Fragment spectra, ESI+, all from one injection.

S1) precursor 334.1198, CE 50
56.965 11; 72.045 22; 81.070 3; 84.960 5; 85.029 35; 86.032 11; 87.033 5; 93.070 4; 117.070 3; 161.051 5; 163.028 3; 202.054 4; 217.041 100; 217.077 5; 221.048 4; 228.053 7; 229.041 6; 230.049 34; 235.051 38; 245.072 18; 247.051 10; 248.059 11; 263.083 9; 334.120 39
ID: Reads as metal adduct ion.

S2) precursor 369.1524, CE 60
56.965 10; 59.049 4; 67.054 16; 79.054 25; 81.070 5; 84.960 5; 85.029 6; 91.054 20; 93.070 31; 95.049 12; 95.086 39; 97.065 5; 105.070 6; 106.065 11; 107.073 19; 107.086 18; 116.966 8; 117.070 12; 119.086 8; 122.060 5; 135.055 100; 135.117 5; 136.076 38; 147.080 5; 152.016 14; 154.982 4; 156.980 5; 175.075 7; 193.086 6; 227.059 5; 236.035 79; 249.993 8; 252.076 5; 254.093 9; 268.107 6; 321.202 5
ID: Ion formula C16H26NaO8+; adduct and structure open. This scan alone may not settle the call. Some main peaks are unassigned, so the spectrum may be mixed.

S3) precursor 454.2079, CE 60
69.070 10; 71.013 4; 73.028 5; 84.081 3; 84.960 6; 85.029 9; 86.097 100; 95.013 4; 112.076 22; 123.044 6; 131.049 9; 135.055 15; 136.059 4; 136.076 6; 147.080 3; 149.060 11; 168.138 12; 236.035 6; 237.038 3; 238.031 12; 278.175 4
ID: Ion formula probably C22H32NO9+. May be an in-source fragment.
Peaks: 69.070 = C5H9+; 73.028 = C3H5O2+; 85.029 = C4H5O2+; 86.097 = C5H12N+; 95.013 = C5H3O2+; 112.076 = C6H10NO+; 123.044 = C7H7O2+; 131.049 = C9H7O+; 136.076 = C8H10NO+; 149.060 = C9H9O2+; 168.138 = C10H18NO+

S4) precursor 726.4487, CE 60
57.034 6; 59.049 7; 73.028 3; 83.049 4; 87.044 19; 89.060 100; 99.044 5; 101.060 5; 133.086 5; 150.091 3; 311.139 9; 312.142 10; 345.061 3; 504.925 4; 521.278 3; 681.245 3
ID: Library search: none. Formula: undetermined. Small ions: 133.086 C6H13O3+, 89.060 C4H9O2+, 87.044 C4H7O2+, 59.049 C3H7O+, 57.034 C3H5O+. Often a marker: 89.060 (polyethylene glycol unit); isomers are possible.

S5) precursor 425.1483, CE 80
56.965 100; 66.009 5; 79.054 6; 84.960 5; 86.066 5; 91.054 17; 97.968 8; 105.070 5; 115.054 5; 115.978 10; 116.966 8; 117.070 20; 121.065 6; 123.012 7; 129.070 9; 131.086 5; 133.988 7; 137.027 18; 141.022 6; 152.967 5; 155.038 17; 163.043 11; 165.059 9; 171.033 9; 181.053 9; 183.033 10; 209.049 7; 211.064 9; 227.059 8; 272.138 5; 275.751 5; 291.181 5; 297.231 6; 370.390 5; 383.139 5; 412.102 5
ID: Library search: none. Formula: undetermined. Small ions: 131.086 C10H11+, 121.065 C8H9O+, 117.070 C9H9+, 115.054 C9H7+, 105.070 C8H9+, 91.054 C7H7+, 79.054 C6H7+. Often a marker: 91.054 (benzyl or tropylium); isomers are possible.

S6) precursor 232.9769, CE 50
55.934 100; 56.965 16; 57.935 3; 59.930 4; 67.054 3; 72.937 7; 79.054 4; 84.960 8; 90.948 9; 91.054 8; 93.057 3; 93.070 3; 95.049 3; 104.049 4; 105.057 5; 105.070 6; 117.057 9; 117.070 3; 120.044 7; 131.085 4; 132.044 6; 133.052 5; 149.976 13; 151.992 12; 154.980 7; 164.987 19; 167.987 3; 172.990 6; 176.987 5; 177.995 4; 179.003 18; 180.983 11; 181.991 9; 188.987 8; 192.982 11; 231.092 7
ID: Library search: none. Formula: undetermined.

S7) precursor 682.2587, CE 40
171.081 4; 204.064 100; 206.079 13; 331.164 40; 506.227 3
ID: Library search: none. Candidate ion formulas, none certain: C38H40N3O7S+ (72% of fragment height).

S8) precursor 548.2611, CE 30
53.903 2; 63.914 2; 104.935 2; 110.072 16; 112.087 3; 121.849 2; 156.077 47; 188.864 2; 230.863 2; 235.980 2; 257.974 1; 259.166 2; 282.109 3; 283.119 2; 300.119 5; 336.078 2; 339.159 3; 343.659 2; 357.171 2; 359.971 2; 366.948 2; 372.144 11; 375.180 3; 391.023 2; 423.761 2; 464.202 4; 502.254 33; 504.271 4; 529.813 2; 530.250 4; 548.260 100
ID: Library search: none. Candidate ion formulas, none certain: C27H38N3O9+ (74% of fragment height). If right, neutral C27H37N3O9, [M+H]+. Under C27H38N3O9+: assigned ions: 530.250 C27H36N3O8+, 504.271 C26H38N3O7+, 502.254 C26H36N3O7+, 375.180 C21H27O6+, 372.144 C20H22NO6+, 357.171 C21H25O5+, 300.119 C12H18N3O6+, 282.109 C12H16N3O5+, 156.077 C6H10N3O2+, 112.087 C5H10N3+, 110.072 C5H8N3+.

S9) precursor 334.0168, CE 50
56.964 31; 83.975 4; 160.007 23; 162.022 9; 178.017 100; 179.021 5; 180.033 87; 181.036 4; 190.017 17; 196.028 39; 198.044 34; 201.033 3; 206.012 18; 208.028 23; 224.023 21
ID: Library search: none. Candidate ion formulas, none certain: C10H12N3O6S2+ (81% of fragment height). If right, neutral C10H11N3O6S2, [M+H]+. Under C10H12N3O6S2+: fragments: 224.023 C6H10NO6S+, 208.028 C6H10NO5S+, 206.012 C6H8NO5S+, 190.017 C6H8NO4S+, 178.017 C5H8NO4S+, 162.022 C5H8NO3S+, 160.007 C5H6NO3S+.

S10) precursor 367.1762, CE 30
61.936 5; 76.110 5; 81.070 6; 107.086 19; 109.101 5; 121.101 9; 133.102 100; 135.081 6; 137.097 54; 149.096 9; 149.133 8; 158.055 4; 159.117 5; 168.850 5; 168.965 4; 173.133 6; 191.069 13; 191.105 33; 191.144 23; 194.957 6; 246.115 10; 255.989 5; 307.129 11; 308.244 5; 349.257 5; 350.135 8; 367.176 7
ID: Ion formula probably C19H27O7+. This ion alone may not settle the call.
Peaks: 81.070 = C6H9+; 107.086 = C8H11+; 109.101 = C8H13+; 121.101 = C9H13+; 133.102 = C10H13+; 135.081 = C9H11O+; 137.097 = C9H13O+; 149.096 = C10H13O+; 149.133 = C11H17+; 159.117 = C12H15+; 173.133 = C13H17+; 191.144 = C13H19O+; 367.176 = C19H27O7+ precursor

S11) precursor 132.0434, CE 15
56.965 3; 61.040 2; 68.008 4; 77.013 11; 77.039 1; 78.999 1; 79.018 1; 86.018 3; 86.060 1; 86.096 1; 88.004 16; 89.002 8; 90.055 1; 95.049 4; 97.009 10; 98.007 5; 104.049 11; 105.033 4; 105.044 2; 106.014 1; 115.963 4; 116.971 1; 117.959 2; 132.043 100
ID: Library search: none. Formula: undetermined. Neutral losses: HCN to 105.033, CO to 104.049. Small ions: 77.039 C6H5+.

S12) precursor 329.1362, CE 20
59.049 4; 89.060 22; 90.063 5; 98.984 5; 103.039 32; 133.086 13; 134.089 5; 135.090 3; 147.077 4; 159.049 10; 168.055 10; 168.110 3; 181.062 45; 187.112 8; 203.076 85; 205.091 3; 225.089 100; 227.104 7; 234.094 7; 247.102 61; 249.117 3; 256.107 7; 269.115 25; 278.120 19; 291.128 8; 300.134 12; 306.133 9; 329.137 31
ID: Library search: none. Formula: undetermined. Neutral losses: C2H4O2 to 269.115. Small ions: 133.086 C6H13O3+, 103.039 C4H7O3+, 89.060 C4H9O2+. Often a marker: 89.060 (polyethylene glycol unit); isomers are possible.

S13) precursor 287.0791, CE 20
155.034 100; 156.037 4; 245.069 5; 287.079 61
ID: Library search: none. Candidate ion formulas, none certain: C11H16N2O5P+ (44% of fragment height).

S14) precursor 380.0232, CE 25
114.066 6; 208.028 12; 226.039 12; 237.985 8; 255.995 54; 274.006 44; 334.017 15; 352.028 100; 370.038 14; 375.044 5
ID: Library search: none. Candidate ion formulas, none certain: C11H16N3O6P2S+ (79% of fragment height). Neutral losses: CO to 352.028, CH2O2 to 334.017. Small ions: 114.066 C4H8N3O+.

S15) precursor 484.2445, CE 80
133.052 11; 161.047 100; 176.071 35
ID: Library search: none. Candidate ion formulas, none certain: C26H34N3O6+ (93% of fragment height). If right, neutral C26H33N3O6, [M+H]+.

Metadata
Species named by the depositors: Homo sapiens
Project: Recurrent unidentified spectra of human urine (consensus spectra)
